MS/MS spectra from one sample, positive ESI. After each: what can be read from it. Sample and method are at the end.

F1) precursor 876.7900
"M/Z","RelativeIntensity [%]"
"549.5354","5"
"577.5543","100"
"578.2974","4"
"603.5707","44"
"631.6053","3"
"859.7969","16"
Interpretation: Ion formula probably C55H106NO6+. Retention time: 68.6 min.
Peaks: m/z 577.5543 C38H73O3+ | m/z 603.5707 C40H75O3+

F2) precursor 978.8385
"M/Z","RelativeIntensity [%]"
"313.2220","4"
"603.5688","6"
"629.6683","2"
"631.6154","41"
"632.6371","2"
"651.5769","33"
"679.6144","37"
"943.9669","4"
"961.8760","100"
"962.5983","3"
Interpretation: Ion formula probably C63H112NO6+. This scan alone may not settle the call. (p = 0.70). Retention time: 68.6 min.
Peaks: m/z 603.5688 C40H75O3+ | m/z 631.6154 C46H79+ | m/z 679.6144 C43H83O5+

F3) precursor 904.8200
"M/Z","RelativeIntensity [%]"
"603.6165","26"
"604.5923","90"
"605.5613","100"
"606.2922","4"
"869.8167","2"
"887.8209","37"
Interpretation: Ion formula probably C57H108NO6+. What was isolated is the M+2 isotope of that ion. Retention time: 68.7 min.

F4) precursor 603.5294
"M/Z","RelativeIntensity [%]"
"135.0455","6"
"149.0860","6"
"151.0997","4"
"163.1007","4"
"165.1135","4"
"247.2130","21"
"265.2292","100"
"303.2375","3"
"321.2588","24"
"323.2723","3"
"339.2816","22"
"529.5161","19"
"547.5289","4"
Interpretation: Ion formula probably C39H71O4+. This scan alone may not settle the call. Retention time: 68.7 min.

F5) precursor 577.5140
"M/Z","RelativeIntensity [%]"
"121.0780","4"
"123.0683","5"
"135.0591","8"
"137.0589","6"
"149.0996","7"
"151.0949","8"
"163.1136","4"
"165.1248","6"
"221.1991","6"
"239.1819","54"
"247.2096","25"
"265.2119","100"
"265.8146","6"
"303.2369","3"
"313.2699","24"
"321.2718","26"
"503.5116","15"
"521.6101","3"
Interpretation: Ion formula probably C37H69O4+. This scan alone may not settle the call. Retention time: 68.9 min.

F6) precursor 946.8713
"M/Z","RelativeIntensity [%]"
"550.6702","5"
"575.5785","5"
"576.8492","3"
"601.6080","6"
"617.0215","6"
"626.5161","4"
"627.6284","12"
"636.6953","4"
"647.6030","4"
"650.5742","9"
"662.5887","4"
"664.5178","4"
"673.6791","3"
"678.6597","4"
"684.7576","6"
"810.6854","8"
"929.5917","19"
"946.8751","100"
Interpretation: Ion formula probably C60H116NO6+. Retention time: 68.9 min.

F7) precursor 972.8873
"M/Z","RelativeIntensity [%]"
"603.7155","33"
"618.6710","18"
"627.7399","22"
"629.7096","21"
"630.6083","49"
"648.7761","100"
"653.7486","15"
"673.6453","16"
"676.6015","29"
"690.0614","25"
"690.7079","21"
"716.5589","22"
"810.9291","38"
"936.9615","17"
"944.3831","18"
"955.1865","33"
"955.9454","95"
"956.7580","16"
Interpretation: Ion formula probably C62H118NO6+. Retention time: 68.9 min.

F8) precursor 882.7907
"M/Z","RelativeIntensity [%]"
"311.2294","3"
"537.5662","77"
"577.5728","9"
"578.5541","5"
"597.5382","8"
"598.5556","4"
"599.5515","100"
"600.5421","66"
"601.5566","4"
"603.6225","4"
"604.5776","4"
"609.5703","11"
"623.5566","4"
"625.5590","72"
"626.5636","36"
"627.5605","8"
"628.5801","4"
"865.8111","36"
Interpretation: Ion formula probably C57H104NO5+. This scan alone may not settle the call. (p = 0.71). Retention time: 69.1 min.
Peaks: m/z 577.5728 C42H73+ | m/z 578.5541 C37H72NO3+ | m/z 597.5382 C37H73O5+ | m/z 598.5556 C40H72NO2+ | m/z 599.5515 C37H75O5+ | m/z 604.5776 C43H74N+ | m/z 626.5636 C38H76NO5+

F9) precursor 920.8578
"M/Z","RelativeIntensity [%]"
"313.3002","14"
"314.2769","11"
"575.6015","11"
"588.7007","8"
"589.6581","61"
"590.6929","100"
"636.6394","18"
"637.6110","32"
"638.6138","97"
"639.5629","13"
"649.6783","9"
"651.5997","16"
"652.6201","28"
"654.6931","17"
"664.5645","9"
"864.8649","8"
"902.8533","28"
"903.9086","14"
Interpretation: Ion formula C58H114NO6+; adduct and structure open. (p = 0.91). Retention time: 69.2 min.
Peaks: m/z 589.6581 C42H85+ | m/z 637.6110 C41H81O4+ | m/z 649.6783 C44H89O2+ | m/z 652.6201 C41H82NO4+ | m/z 654.6931 C46H88N+ | m/z 864.8649 C56H114NO4+ (loss of C2O2) | m/z 902.8533 C58H112NO5+ (loss of H2O)

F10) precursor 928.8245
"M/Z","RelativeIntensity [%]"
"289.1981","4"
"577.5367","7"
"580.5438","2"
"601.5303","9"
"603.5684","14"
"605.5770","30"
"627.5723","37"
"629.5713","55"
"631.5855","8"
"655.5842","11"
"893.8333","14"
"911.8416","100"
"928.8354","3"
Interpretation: Ion formula C59H110NO6+; adduct and structure open. Likely class: Glycerolipids. This scan alone may not settle the call. (p = 0.97). Retention time: 69.3 min.
Peaks: m/z 603.5684 C40H75O3+ | m/z 627.5723 C42H75O3+ | m/z 629.5713 C38H77O6+ | m/z 631.5855 C38H79O6+ | m/z 655.5842 C40H79O6+ | m/z 928.8354 C59H110NO6+ precursor

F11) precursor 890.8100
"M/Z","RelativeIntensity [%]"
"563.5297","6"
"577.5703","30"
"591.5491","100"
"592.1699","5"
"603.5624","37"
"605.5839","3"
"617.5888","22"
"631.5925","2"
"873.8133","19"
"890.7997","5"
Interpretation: Ion formula probably C56H108NO6+. This scan alone may not settle the call. (p = 0.76). Retention time: 69.3 min.
Peaks: m/z 603.5624 C40H75O3+ | m/z 617.5888 C41H77O3+

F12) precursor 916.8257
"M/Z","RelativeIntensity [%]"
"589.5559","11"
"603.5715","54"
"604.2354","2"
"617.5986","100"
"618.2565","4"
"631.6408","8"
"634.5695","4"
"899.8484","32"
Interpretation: Ion formula probably C58H110NO6+. Retention time: 69.4 min.

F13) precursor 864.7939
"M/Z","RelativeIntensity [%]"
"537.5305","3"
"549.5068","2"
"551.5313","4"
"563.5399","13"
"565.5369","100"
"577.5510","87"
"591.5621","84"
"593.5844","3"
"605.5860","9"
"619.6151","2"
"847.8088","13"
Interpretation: Ion formula probably C54H106NO6+. (p = 0.65). Retention time: 69.5 min.
Peaks: m/z 563.5399 C37H71O3+ | m/z 577.5510 C38H73O3+ | m/z 591.5621 C39H75O3+ | m/z 605.5860 C40H77O3+

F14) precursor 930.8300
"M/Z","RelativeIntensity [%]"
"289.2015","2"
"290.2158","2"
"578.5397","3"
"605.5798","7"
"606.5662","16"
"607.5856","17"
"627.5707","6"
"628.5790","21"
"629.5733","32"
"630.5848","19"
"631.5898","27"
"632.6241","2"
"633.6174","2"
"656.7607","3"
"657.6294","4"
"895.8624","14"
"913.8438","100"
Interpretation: Ion formula probably C59H110NO6+. Likely class: Glycerolipids. What was isolated is the M+2 isotope of that ion. (p = 0.85). Retention time: 69.6 min.

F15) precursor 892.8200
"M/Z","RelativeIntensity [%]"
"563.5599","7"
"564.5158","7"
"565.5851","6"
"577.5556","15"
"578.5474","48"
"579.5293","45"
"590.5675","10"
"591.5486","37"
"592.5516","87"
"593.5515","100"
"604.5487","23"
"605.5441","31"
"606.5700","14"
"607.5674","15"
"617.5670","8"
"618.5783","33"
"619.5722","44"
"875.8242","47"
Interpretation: Ion formula probably C56H110NO6+. Likely class: Glycerolipids. (p = 0.58). Retention time: 69.6 min.
Peaks: m/z 565.5851 C38H77O2+ | m/z 577.5556 C38H73O3+ | m/z 578.5474 C37H72NO3+ | m/z 579.5293 C37H71O4+ | m/z 593.5515 C38H73O4+ | m/z 604.5487 C35H74NO6+ | m/z 605.5441 C39H73O4+ | m/z 607.5674 C39H75O4+ | m/z 617.5670 C37H77O6+ | m/z 618.5783 C40H76NO3+

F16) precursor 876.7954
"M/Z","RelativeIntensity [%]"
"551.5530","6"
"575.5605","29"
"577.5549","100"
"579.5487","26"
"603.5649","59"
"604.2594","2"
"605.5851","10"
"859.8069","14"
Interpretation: Ion formula probably C55H106NO6+. (p = 0.72). Retention time: 69.6 min.
Peaks: m/z 577.5549 C38H73O3+ | m/z 603.5649 C40H75O3+ | m/z 605.5851 C40H77O3+

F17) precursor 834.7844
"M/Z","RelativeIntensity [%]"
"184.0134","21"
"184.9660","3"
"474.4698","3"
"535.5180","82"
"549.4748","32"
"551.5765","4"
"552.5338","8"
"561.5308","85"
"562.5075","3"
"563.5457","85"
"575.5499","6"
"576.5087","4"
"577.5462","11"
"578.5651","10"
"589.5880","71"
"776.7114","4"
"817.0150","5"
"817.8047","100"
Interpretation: Ion formula probably C53H104NO5+. This scan alone may not settle the call. Retention time: 69.6 min.

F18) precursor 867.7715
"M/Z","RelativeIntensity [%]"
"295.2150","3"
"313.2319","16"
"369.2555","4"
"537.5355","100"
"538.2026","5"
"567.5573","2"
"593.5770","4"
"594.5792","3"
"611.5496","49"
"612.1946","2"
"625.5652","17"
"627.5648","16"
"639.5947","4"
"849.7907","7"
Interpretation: Likely formula C57H102O5 ([M+H]+, ion C57H103O5+). This scan alone may not settle the call. (p = 0.70). Retention time: 69.7 min.
Peaks: m/z 369.2555 C28H33+ | m/z 537.5355 C39H69+ | m/z 627.5648 C42H75O3+ | m/z 639.5947 C40H79O5+

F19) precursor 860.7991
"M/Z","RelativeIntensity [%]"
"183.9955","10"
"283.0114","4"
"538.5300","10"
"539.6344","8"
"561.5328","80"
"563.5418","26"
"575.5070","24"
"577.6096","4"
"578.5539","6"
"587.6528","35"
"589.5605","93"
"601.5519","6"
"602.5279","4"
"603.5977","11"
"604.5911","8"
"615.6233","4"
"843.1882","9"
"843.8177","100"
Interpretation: Ion formula probably C55H106NO5+. This scan alone may not settle the call. Retention time: 69.7 min.

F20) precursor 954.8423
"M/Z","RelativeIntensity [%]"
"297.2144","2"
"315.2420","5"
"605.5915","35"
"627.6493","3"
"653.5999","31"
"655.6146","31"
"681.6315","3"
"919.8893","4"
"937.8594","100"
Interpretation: Ion formula probably C61H112NO6+. This scan alone may not settle the call. Some main peaks are unassigned, so the spectrum may be mixed. Retention time: 69.7 min.

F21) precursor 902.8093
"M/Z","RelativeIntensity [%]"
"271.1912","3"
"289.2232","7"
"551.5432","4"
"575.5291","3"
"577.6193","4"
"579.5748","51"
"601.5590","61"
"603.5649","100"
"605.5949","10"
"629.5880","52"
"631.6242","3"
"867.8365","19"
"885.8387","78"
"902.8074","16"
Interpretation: Ion formula probably C57H108NO6+. (p = 0.80). Retention time: 69.9 min.
Peaks: m/z 577.6193 C40H81O+ | m/z 579.5748 C38H75O3+ | m/z 603.5649 C40H75O3+ | m/z 629.5880 C42H77O3+ | m/z 902.8074 C57H108NO6+ precursor

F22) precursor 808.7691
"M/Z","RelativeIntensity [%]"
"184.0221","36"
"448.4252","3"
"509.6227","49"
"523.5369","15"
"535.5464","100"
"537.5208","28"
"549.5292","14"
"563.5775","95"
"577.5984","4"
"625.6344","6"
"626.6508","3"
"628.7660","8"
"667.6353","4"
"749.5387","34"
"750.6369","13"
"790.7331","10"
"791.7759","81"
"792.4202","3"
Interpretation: Ion formula probably C51H102NO5+. (p = 0.80). Retention time: 69.9 min.
Peaks: m/z 523.5369 C35H71O2+ | m/z 535.5464 C36H71O2+ | m/z 537.5208 C35H69O3+ | m/z 563.5775 C38H75O2+

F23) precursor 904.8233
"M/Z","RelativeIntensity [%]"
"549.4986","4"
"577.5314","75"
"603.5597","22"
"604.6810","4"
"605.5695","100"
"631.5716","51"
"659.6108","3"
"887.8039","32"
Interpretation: Ion formula probably C57H108NO6+. What was isolated is the M+2 isotope of that ion. (p = 0.73). Retention time: 70.0 min.

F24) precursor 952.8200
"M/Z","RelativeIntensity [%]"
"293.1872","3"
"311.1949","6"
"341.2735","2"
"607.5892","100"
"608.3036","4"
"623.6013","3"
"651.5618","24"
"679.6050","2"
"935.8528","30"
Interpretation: Ion formula probably C61H110NO6+. This scan alone may not settle the call. (p = 0.73). Retention time: 70.0 min.
Peaks: m/z 651.5618 C44H75O3+

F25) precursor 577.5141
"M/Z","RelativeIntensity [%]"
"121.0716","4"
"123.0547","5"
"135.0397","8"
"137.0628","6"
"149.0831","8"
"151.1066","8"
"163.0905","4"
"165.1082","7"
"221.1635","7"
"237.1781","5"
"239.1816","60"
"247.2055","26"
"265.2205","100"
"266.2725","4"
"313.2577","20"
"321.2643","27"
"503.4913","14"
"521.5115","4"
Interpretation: Ion formula probably C37H69O4+. This scan alone may not settle the call. Retention time: 70.0 min.

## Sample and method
Organism: Homo sapiens
Instrument: LTQ Orbitrap Velos
Preparation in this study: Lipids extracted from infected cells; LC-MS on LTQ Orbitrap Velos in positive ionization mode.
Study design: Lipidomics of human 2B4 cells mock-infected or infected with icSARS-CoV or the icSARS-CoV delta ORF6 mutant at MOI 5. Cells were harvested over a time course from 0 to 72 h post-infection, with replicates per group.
Run details: dose: MOI 5; time: 60 h post-infection; treatment: icSARS-CoV infection; material: cells; method: lipidomics, positive ionization, LTQ Orbitrap Velos; strain: 2B4
Project: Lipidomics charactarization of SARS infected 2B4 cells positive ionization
